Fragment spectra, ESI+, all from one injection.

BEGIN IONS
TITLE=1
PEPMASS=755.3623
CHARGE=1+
69.034 5 C4H5O+
83.050 19 C5H7O+
85.029 5 C4H5O2+
87.008 10 C3H3O3+
95.086 5 C7H11+
97.029 47 C5H5O2+
115.039 25 C5H7O3+
165.091 3
167.106 4
183.029 6 C8H7O5+
201.039 100 C8H9O6+
241.194 3
267.211 3
293.226 7 C22H29+
415.299 6
433.310 17
451.320 10
755.362 10 C39H56NaO13+ precursor
END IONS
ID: Ion formula probably C39H56NaO13+. This ion alone may not settle the call. Estimated probability 0.69. tR 7.6 min.

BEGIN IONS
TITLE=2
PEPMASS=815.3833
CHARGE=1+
69.034 7 C4H5O+
87.008 11 C3H3O3+
97.029 47 C5H5O2+
107.086 9 C8H11+
109.101 6 C8H13+
115.039 25 C5H7O3+
149.096 8 C10H13O+
177.128 5 C12H17O+
201.039 100 C8H9O6+
305.050 6 C11H13O10+
415.298 17 C30H39O+
433.309 22 C30H41O2+
475.320 10 C32H43O3+
493.331 16 C32H45O4+
737.351 5 C41H53O12+
755.361 18 C41H55O13+
797.377 5 C43H57O14+
815.384 8 C43H59O15+ precursor
END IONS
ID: Ion formula probably C43H59O15+. This ion alone may not settle the call. Estimated probability 0.77. tR 7.6 min.

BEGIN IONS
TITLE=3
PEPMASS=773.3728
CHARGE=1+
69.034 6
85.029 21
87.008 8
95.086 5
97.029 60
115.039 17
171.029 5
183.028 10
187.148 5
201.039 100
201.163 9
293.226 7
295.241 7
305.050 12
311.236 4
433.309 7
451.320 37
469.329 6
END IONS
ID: Fragments with one fitting formula: 115.039 C5H7O3+, 97.029 C5H5O2+, 95.086 C7H11+, 87.008 C3H3O3+, 85.029 C4H5O2+, 69.034 C4H5O+. tR 7.6 min.

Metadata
Organism: Actaea racemosa
Instrument: Orbitrap Fusion
Run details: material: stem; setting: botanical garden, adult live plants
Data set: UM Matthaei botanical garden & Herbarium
